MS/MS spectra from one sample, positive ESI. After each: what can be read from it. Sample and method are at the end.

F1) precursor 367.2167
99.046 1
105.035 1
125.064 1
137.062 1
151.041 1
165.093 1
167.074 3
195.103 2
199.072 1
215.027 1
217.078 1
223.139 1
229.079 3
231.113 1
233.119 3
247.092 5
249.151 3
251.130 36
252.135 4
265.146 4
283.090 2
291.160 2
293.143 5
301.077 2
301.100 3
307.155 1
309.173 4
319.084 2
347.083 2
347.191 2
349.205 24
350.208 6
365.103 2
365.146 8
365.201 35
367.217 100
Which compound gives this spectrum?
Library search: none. Formula candidates: C17H35O6S+ (61% of fragment height); C21H27N4O2+ (70% of fragment height). Mass differences fit H2O to 349.205. tR 3.8 min.

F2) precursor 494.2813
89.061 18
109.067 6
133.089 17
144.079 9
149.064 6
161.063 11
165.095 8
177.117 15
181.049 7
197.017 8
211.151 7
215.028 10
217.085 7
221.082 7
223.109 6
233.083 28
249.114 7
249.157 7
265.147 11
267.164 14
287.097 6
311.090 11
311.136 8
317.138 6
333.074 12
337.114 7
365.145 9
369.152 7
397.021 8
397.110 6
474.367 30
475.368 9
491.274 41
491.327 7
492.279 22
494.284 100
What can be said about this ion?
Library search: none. Formula: undetermined. Fragments with one fitting formula: 109.067 C7H9O+, 89.061 C4H9O2+. tR 3.9 min.

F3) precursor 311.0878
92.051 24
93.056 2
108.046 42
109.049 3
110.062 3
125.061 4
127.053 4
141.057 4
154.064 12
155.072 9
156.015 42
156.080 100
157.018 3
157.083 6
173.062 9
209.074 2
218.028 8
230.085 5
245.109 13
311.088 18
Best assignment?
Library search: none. Formula candidates: C14H19N2O2S2+ (94% of fragment height). tR 3.8 min.

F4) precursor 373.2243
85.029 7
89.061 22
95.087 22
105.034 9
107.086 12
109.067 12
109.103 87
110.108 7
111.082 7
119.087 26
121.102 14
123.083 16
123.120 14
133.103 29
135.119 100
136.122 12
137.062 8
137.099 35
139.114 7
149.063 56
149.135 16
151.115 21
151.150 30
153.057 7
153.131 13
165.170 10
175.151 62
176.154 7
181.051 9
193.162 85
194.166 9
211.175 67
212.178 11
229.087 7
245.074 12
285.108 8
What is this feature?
Ion formula C19H33O7+; adduct and structure open. This scan alone may not settle the call. tR 3.6 min.

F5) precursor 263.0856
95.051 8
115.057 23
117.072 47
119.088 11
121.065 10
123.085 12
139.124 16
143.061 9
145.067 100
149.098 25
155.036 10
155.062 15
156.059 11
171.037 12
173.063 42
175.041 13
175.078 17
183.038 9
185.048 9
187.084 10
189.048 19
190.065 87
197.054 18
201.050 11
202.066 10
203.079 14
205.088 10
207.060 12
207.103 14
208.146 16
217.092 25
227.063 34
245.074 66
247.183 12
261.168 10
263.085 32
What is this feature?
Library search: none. Formula: undetermined. Mass differences fit H2O to 245.074, 2 H2O to 227.063. tR 3.5 min.

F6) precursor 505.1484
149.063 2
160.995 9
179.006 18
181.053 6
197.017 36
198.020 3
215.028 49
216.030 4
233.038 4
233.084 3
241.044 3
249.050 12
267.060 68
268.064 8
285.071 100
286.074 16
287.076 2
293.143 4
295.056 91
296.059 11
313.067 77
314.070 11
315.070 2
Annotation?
Reads as iron adduct ion (FeC17H34N2O10Na+). tR 3.7 min.

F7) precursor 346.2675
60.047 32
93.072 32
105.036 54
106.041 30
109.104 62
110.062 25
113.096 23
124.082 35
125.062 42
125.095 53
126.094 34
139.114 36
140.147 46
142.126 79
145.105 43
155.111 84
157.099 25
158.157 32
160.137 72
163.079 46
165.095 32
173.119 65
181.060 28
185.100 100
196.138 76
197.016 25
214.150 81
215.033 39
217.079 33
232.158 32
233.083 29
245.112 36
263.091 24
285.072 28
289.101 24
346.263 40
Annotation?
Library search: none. Formula: undetermined. Fragments with one fitting formula: 139.114 C9H15O+, 93.072 C7H9+. tR 4.0 min.

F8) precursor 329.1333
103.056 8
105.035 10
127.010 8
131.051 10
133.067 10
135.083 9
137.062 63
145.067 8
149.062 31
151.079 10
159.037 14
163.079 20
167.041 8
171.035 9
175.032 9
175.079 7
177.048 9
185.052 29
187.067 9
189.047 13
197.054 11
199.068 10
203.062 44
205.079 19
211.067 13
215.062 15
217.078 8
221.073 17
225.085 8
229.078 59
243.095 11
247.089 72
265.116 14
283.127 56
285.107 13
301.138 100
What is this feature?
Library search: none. Formula candidates: C18H21N2O2S+ (97% of fragment height). If right, neutral C18H20N2O2S, [M+H]+. If C18H21N2O2S+: assigned ions: 301.138 C17H21N2OS+, 285.107 C16H17N2OS+, 283.127 C17H19N2S+, 203.062 C11H11N2S+, 189.047 C10H9N2S+, 177.048 C9H9N2S+, 175.079 C8H15O2S+, 175.032 C9H7N2S+, 163.079 C7H15O2S+, 151.079 C6H15O2S+, 149.062 C6H13O2S+, 145.067 C7H13OS+, 133.067 C6H13OS+, 131.051 C6H11OS+, 103.056 C8H7+. Mass differences fit CO to 301.138, CH2O2 to 283.127. tR 3.4 min.

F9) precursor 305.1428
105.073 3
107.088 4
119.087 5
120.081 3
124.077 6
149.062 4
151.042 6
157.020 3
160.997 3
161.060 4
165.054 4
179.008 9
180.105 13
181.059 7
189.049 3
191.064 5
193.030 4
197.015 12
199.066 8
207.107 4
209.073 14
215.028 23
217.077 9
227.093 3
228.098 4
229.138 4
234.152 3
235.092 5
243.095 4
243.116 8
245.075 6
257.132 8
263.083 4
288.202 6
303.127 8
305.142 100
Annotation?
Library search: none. Formula: undetermined. Mass differences fit C6H6 to 227.093. tR 3.8 min.

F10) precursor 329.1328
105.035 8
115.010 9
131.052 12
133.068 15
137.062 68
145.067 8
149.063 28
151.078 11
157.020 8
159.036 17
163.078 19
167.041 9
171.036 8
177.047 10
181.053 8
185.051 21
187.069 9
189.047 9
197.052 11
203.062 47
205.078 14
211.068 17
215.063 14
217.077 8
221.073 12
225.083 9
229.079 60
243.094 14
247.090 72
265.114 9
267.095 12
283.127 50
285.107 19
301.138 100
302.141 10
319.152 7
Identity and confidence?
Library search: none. Formula candidates: C18H21N2O2S+ (100% of fragment height); C18H18FN2O3+ (100% of fragment height). If right, neutral C18H20N2O2S, [M+H]+. If C18H21N2O2S+: fragments: 301.138 C17H21N2OS+, 285.107 C16H17N2OS+, 283.127 C17H19N2S+, 267.095 C16H15N2S+, 247.090 C13H15N2OS+, 203.062 C11H11N2S+, 189.047 C10H9N2S+, 163.078 C7H15O2S+, 151.078 C6H15O2S+, 149.063 C6H13O2S+, 145.067 C7H13OS+, 137.062 C5H13O2S+, 133.068 C6H13OS+, 131.052 C6H11OS+, 105.035 C7H5O+. Mass differences fit CO to 301.138, CH2O2 to 283.127. tR 3.4 min.

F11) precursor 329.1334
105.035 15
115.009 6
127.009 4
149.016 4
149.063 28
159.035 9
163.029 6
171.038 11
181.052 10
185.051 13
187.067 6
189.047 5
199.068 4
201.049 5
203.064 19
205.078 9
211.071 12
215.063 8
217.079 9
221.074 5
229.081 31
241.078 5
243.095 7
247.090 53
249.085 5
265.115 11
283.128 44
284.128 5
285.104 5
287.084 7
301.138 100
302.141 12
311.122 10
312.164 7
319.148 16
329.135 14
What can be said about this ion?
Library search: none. Formula candidates: C18H21N2O2S+ (80% of fragment height). If right, neutral C18H20N2O2S, [M+H]+. If C18H21N2O2S+: peaks explained: 311.122 C18H19N2OS+, 301.138 C17H21N2OS+, 287.084 C15H15N2O2S+, 285.104 C16H17N2OS+, 283.128 C17H19N2S+, 241.078 C14H13N2S+, 229.081 C13H13N2S+, 221.074 C11H13N2OS+, 215.063 C12H11N2S+, 203.064 C11H11N2S+, 201.049 C11H9N2S+, 189.047 C10H9N2S+, 149.063 C6H13O2S+, 149.016 C7H5N2S+. Mass differences fit H2O to 311.122, CO to 301.138, CH2O2 to 283.128. tR 3.3 min.

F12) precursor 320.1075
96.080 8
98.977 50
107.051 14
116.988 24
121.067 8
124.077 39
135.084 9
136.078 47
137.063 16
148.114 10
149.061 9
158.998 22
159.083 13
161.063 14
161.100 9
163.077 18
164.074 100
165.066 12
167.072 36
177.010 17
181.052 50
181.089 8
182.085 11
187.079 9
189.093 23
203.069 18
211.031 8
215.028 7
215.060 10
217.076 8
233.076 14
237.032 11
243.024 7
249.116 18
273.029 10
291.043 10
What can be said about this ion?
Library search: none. Formula candidates: C15H18N3O3S+ (92% of fragment height). If right, neutral C15H17N3O3S, [M+H]+. If C15H18N3O3S+: peaks explained: 243.024 C12H7N2O2S+, 237.032 C10H9N2O3S+, 233.076 C12H13N2OS+, 217.076 C15H9N2+, 215.028 C11H7N2OS+, 187.079 C9H15O2S+, 165.066 C8H9N2O2+, 161.063 C7H13O2S+, 149.061 C9H9O2+, 137.063 C5H13O2S+, 124.077 C7H10NO+, 96.080 C6H10N+. tR 3.1 min.

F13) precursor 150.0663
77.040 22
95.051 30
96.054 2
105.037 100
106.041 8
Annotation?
C7H8N3O+; most likely C7H7N3O as [M+H]+. No structure assigned. Some main peaks are unassigned, so the spectrum may be mixed. tR 3.7 min.

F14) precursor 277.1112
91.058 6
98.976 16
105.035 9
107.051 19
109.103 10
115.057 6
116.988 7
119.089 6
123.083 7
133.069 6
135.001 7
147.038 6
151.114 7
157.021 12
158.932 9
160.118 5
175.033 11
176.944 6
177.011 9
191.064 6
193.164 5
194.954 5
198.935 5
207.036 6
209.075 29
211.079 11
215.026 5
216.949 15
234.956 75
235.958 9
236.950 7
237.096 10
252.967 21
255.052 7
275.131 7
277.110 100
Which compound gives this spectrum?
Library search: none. Formula: undetermined. Fragments with one fitting formula: 151.114 C10H15O+, 109.103 C8H13+. tR 3.9 min.

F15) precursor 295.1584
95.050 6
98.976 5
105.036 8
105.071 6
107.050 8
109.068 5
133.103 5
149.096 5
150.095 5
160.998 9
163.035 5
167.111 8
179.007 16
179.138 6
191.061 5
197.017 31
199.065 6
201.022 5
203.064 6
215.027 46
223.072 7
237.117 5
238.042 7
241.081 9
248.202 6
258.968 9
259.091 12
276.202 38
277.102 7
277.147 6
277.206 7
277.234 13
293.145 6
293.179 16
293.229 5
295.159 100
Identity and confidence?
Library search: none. Formula: undetermined. Mass differences fit H2O to 277.147, C6H10O5 to 133.103. tR 4.0 min.

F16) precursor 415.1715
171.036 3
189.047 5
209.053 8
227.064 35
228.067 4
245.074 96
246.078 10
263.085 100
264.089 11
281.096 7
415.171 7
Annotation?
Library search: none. Formula candidates: C22H27N2O4S+ (100% of fragment height). tR 3.5 min.

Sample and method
Species: Homo sapiens
Acquired on: impact
Clinical group: type 1 diabetes
Extract: methanol-water (1:1)
Method: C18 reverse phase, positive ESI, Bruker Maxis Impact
Material: feces
Data set: SEED Grants - - Fecal
Accession: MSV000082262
